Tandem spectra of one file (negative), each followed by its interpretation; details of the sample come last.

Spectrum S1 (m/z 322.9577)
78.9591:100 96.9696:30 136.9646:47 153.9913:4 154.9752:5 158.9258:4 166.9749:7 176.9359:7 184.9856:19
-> Reads as inorganic or metal-containing ion. RT 512 s. CE 77.

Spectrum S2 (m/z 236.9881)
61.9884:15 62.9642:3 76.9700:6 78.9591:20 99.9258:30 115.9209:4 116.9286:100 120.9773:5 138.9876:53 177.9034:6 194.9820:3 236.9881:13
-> Reads as inorganic or metal-containing ion. The spectrum may be mixed. RT 515 s. CE 77.

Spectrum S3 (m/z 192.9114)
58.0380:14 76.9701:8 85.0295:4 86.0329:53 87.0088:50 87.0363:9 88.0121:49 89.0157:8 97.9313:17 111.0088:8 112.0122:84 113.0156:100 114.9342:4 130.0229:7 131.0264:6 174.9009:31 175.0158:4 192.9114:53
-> Reads as inorganic or metal-containing ion. This scan alone may not settle the call. The spectrum may be mixed. RT 515 s. CE 77.

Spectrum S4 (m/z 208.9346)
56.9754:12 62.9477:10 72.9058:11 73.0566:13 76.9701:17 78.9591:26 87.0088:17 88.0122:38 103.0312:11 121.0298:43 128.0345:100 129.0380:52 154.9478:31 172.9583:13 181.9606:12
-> Reads as inorganic or metal-containing ion. This scan alone may not settle the call. RT 515 s. CE 77.

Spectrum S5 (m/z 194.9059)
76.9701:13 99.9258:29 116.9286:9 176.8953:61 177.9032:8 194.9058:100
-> Reads as inorganic or metal-containing ion. RT 517 s. CE 77.

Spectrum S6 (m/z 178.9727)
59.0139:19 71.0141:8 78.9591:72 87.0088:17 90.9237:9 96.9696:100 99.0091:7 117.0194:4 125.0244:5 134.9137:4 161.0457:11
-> Reads as salt cluster ion (C2H5O6PNa-). The spectrum may be mixed. RT 517 s. CE 77.

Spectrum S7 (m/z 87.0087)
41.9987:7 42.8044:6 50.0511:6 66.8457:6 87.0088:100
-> Ion formula C3H3O3-; adduct and structure open. This scan alone may not settle the call. RT 517 s. CE 77.

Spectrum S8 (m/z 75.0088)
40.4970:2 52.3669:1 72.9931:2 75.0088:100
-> Ion formula C2H3O3-; adduct and structure open. This scan alone may not settle the call. RT 519 s. CE 77.

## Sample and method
Species: Mus musculus
Acquired on: Thermo orbitrap exploris 240
Treatment: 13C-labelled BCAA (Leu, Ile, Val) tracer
Time: 6 h
Material: differentiated brown adipocytes
Genotype: control (empty vector)
This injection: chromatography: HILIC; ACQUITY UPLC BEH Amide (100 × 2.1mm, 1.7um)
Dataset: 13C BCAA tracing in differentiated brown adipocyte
